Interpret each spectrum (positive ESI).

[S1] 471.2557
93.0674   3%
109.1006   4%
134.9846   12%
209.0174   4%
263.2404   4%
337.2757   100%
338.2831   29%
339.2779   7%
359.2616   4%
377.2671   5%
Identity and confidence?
Ion C22H41NaO7P+, likely [M+Na]+ of C22H41O7P; structure open. Observed at 320 s.
Structure candidates for C22H41O7P [M+Na]+, most likely first: CCCCCC=CCC=CCCCCCCCC(=O)OCC(O)COP(=O)(O)OC: 0.48 | CCCCCC=CCC=CCCCCCCCC(=O)OC(CO)COP(=O)(O)OC (in silico): 0.06 | something else: 0.46
Peak assignments: 377.2671 C21H38NaO4+ | 337.2757 C21H37O3+ | 134.9846 C3H4O4P+

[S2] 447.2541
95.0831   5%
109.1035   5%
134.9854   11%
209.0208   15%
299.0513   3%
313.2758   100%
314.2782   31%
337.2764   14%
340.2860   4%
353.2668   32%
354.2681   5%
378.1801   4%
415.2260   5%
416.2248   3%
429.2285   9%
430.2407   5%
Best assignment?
[M+Na]+ of C20H41O7P; a weak lead is CCCCCCCCCCCCCCCC(=O)OCC(O)COP(=O)(O)OC or something close to it. Observed at 343 s.
Structure candidates for C20H41O7P [M+Na]+, most likely first: CCCCCCCCCCCCCCCC(=O)OCC(O)COP(=O)(O)OC: 0.69 | something else: 0.31
Peak assignments: 415.2260 C19H37NaO6P+ | 353.2668 C19H38NaO4+ | 313.2758 C19H37O3+ | 134.9854 C3H4O4P+

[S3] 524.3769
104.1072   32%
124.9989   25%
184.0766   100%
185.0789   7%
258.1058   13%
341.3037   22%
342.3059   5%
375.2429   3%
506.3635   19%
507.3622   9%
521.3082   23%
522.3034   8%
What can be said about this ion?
Best ion formula, uncertain: C26H55NO7P+. A better scan would help confirm this. Observed at 358 s.
Peak assignments: 506.3635 C26H53NO6P+ | 341.3037 C21H41O3+ | 184.0766 C12H10NO+ | 124.9989 C2H6O4P+ | 104.1072 C5H14NO+

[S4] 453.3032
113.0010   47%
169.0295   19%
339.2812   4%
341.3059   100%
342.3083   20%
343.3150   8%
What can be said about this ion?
[M+H]+ of C22H45O7P; a weak lead is CCCCCCCCCCCCCCCCCC(=O)OCC(O)COP(=O)(O)OC or something close to it. Observed at 395 s.
Structure candidates for C22H45O7P [M+H]+, most likely first: CCCCCCCCCCCCCCCCCC(=O)OCC(O)COP(=O)(O)OC: 0.66 | CCCCCCCCCCCCCCCCCC(=O)OC(CO)COP(=O)(O)OC (in silico): 0.03 | something else: 0.31
Peak assignments: 341.3059 C21H41O3+ | 113.0010 CH6O4P+

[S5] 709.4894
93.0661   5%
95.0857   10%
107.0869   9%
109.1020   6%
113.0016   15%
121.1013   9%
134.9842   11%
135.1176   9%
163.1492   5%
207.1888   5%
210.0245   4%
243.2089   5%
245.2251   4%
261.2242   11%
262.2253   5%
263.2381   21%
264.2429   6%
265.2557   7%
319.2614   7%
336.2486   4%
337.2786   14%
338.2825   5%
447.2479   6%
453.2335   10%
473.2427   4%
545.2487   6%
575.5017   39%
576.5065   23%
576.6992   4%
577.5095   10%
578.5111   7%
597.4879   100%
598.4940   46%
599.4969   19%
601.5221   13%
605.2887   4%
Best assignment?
Ion C40H70O8P+, likely [M+H]+ of C40H69O8P; structure open. A better scan would help confirm this. Observed at 411 s.
Structure candidates for C40H69O8P [M+H]+, most likely first: CCC=CCC=CCC=CCCCCCCCC(=O)OC(COC(=O)CCCCCCCC=CCC=CCCCCC)COP(=O)(O)OC: 0.30 | something else: 0.70
Peak assignments: 601.5221 C39H69O4+ | 597.4879 C39H65O4+ | 447.2479 C22H40O7P+ | 319.2614 C21H35O2+ | 265.2557 C18H33O+ | 263.2381 C18H31O+ | 261.2242 C18H29O+ | 243.2089 C18H27+ | 163.1492 C12H19+ | 135.1176 C10H15+ | 134.9842 C3H4O4P+ | 121.1013 C9H13+ | 113.0016 CH6O4P+ | 109.1020 C8H13+ | 107.0869 C8H11+ | 95.0857 C7H11+

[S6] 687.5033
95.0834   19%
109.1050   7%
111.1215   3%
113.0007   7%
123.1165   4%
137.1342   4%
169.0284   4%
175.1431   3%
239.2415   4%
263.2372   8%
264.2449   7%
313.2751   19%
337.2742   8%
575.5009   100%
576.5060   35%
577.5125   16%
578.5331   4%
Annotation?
[M+H]+ of C38H71O8P; a weak lead is CCCCCC=CCC=CCCCCCCCC(=O)OC(COC(=O)CCCCCCCCCCCCCCC)COP(=O)(O)OC or something close to it. Likely class: Glycerophospholipids. Observed at 420 s.
Structure candidates for C38H71O8P [M+H]+, most likely first: CCCCCC=CCC=CCCCCCCCC(=O)OC(COC(=O)CCCCCCCCCCCCCCC)COP(=O)(O)OC: 0.60 | CCCCCC=CCC=CCCCCCCCC(=O)OCC(COP(=O)(O)OC)OC(=O)CCCCCCCCCCCCCCC (in silico): 0.04 | something else: 0.36
Peak assignments: 337.2742 C21H37O3+ | 313.2751 C19H37O3+ | 263.2372 C18H31O+ | 123.1165 C9H15+ | 113.0007 CH6O4P+

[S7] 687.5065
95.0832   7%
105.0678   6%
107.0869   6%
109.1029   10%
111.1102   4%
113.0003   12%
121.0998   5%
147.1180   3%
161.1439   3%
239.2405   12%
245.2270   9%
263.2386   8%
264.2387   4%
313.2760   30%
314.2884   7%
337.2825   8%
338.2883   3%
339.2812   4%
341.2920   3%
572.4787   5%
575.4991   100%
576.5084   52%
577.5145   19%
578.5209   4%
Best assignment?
[M+H]+ of C38H71O8P; a weak lead is CCCCCC=CCC=CCCCCCCCC(=O)OC(COC(=O)CCCCCCCCCCCCCCC)COP(=O)(O)OC or something close to it. Observed at 426 s.
Structure candidates for C38H71O8P [M+H]+, most likely first: CCCCCC=CCC=CCCCCCCCC(=O)OC(COC(=O)CCCCCCCCCCCCCCC)COP(=O)(O)OC: 0.59 | CCCCCC=CCC=CCCCCCCCC(=O)OCC(COP(=O)(O)OC)OC(=O)CCCCCCCCCCCCCCC (in silico): 0.04 | something else: 0.37
Peak assignments: 313.2760 C19H37O3+ | 263.2386 C18H31O+ | 245.2270 C18H29+ | 121.0998 C9H13+ | 113.0003 CH6O4P+ | 109.1029 C8H13+ | 107.0869 C8H11+

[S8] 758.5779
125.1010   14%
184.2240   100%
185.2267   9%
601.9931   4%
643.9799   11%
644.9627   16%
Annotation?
Best ion formula, uncertain: C42H81NO8P+. A better scan would help confirm this. Some main peaks are unassigned, so the spectrum may be mixed. Observed at 556 s.

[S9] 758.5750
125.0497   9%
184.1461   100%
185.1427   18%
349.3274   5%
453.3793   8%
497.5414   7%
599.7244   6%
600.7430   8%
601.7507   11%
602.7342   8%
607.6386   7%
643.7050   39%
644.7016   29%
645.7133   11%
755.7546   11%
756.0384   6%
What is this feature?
Probably PC 34:2, C42H80NO8P, as [M+H]+. A better scan would help confirm this. Observed at 570 s.

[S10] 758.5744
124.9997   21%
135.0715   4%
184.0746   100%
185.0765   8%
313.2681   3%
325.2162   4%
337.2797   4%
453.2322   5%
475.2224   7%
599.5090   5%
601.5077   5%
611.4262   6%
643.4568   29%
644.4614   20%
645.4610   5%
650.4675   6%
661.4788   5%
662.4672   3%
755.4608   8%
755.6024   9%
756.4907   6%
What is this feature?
Ion C42H81NO8P+, likely [M+H]+ of C42H80NO8P; structure open. Observed at 585 s.
Peak assignments: 661.4788 C36H70O8P+ | 644.4614 C35H67NO7P+ | 599.5090 C39H67O4+ | 124.9997 C2H6O4P+

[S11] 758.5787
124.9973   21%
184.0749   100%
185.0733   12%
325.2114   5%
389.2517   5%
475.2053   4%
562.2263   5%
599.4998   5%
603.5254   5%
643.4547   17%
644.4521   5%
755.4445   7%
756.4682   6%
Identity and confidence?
Tentatively the lipid PC 34:2 (C42H80NO8P, [M+H]+). A better scan would help confirm this. Observed at 641 s.

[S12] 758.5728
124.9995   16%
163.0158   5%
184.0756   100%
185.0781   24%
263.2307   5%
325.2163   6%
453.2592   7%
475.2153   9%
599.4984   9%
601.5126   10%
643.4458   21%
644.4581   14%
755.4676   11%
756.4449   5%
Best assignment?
Probably PC 34:2, C42H80NO8P, as [M+H]+. Observed at 646 s.
Peak assignments: 453.2592 C21H42O8P+ | 184.0756 C12H10NO+ | 163.0158 C5H8O4P+ | 124.9995 C2H6O4P+

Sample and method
The study covers: Solanum lycopersicum, Capsicum annuum, Solanum umbelliferum
Acquired on: micrOTOF-Q II
Extract: ethyl acetate:methanol:water 2:2:1
Material: stem
Data set: 3D Nightshades MTQ
Tags: Plant, Metabolomics, Untargeted Metabolomics, GNPS, Nightshade
Repository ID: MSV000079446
